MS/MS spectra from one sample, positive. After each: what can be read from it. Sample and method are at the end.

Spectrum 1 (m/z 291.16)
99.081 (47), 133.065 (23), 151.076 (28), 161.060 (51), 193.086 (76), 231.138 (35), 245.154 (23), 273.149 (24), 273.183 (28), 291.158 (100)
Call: By mass alone: 99.081 C6H11O+. Observed at 8.9 min.

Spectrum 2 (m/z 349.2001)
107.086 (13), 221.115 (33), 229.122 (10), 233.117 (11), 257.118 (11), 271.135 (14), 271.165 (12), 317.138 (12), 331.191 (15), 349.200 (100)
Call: By mass alone: 107.086 C8H11+. Observed at 8.9 min.

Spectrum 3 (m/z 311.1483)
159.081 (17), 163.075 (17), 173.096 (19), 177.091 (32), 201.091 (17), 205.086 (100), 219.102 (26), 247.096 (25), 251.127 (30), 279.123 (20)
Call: No confident match or formula. Observed at 8.9 min.

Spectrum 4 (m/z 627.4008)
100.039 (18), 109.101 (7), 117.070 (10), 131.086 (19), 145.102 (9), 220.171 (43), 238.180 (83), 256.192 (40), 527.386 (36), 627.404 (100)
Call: By mass alone: 131.086 C10H11+, 117.070 C9H9+, 109.101 C8H13+, 100.039 C4H6NO2+. Observed at 9.0 min.

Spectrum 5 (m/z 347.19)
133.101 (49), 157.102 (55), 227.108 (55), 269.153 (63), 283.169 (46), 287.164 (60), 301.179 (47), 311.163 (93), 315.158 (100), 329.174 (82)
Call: Likely calcium adduct ion: CaC16H34NO2Cl+. Estimated probability 0.64. Observed at 9.0 min.

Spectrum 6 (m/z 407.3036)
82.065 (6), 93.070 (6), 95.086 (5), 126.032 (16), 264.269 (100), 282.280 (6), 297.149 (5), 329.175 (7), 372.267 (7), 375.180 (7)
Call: By mass alone: 93.070 C7H9+, 82.065 C5H8N+. Observed at 9.0 min.

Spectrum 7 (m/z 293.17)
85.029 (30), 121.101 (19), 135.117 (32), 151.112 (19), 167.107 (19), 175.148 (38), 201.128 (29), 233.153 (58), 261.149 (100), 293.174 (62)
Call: By mass alone: 151.112 C10H15O+, 135.117 C10H15+, 121.101 C9H13+, 85.029 C4H5O2+. Observed at 9.0 min.

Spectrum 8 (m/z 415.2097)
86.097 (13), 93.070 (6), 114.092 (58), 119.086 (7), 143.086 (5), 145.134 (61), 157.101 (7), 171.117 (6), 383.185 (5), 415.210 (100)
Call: By mass alone: 171.117 C13H15+, 145.134 C7H17N2O+, 143.086 C11H11+, 119.086 C9H11+, 114.092 C6H12NO+, 93.070 C7H9+, 86.097 C5H12N+. Commonly read as 86.097 (leucine or isoleucine immonium), though other structures fit. Observed at 9.0 min.

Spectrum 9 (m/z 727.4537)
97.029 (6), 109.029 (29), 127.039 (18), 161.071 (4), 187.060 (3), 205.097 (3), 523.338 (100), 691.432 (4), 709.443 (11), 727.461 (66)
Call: By mass alone: 127.039 C6H7O3+, 109.029 C6H5O2+, 97.029 C5H5O2+. Observed at 9.0 min.

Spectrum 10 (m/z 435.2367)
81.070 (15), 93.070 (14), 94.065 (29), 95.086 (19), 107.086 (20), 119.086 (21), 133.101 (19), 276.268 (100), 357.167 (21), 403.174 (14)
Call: By mass alone: 133.101 C10H13+, 119.086 C9H11+, 107.086 C8H11+, 95.086 C7H11+, 94.065 C6H8N+, 93.070 C7H9+, 81.070 C6H9+. Observed at 9.0 min.

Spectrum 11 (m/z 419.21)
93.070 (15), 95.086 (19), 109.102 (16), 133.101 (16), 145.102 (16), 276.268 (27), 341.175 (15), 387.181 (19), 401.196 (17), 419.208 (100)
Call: By mass alone: 133.101 C10H13+, 109.102 C8H13+, 95.086 C7H11+, 93.070 C7H9+. Observed at 9.1 min.

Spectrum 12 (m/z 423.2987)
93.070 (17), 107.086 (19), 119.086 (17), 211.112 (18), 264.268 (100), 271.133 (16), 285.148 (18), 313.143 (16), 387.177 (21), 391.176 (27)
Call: By mass alone: 119.086 C9H11+, 107.086 C8H11+, 93.070 C7H9+. Observed at 9.1 min.

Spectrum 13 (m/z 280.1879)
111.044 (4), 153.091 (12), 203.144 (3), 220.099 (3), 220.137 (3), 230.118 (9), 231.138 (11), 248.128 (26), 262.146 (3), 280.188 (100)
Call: No annotation. Observed at 9.1 min.

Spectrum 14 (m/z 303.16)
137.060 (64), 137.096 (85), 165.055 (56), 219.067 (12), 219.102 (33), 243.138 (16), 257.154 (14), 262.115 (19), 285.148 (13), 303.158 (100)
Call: By mass alone: 137.096 C9H13O+. Observed at 9.2 min.

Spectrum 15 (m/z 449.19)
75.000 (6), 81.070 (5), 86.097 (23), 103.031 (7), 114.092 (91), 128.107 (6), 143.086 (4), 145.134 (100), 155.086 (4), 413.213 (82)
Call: By mass alone: 145.134 C7H17N2O+, 114.092 C6H12NO+, 86.097 C5H12N+. Commonly read as 86.097 (leucine or isoleucine immonium), though other structures fit. Observed at 9.2 min.

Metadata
Source given for the study: environmental samples
Acquired on: Q Exactive
Sample: material: seawater dissolved organic matter; latitude and longitude as deposited: 34.85 N, 121.42 W; method: C18 reverse phase, positive ESI, Q Exactive; extract: PPL solid-phase extraction, methanol elution
Dataset: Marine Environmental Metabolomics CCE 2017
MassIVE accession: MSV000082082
